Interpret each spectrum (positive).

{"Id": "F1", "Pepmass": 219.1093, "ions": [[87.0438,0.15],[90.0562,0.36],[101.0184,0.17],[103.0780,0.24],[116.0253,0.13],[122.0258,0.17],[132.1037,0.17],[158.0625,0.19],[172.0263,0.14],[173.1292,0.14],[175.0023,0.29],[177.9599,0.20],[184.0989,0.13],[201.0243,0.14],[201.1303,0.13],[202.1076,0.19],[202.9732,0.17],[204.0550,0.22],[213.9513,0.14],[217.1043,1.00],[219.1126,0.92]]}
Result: Small ions: 90.0562 C3H8NO2+, 87.0438 C4H7O2+. Formula: undetermined. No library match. tR 40 s.

{"Id": "F2", "Pepmass": 374.1811, "ions": [[84.0788,0.05],[87.0542,0.05],[95.0224,0.05],[120.0817,0.42,"C8H10N+"],[136.0379,0.04],[149.0609,0.11,"C9H9O2+"],[166.0872,1.00,"C9H12NO2+"],[189.0074,0.04],[197.0616,0.04],[209.1069,0.12],[213.1185,0.04],[226.9118,0.04],[227.0628,0.05],[235.1178,0.06,"C10H19O6+"],[241.0627,0.05],[244.9798,0.05],[245.0557,0.05],[260.0021,0.04],[268.1147,0.05],[292.1108,0.04],[319.9922,0.04],[329.1784,0.04]]}
Result: Tentative composition C17H28NO8+. A better scan would help confirm this. tR 40 s.

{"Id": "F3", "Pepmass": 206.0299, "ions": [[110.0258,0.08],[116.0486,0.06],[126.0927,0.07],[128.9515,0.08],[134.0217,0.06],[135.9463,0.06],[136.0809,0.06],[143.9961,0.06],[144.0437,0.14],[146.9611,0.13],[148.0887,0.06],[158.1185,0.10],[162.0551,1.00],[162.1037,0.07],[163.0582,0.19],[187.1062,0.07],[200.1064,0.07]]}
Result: Formula: undetermined. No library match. tR 32 s.

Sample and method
Sample origin: Homo sapiens
Mass spectrometer: maXis impact HD
Study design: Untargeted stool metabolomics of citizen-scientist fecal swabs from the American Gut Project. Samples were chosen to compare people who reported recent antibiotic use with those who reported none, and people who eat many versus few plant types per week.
Extract: 90% ethanol-water
Method: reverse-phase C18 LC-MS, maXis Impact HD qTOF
Material: stool (fecal swab)
Data set: American Gut Phase 1 - Metabolomics
Accession: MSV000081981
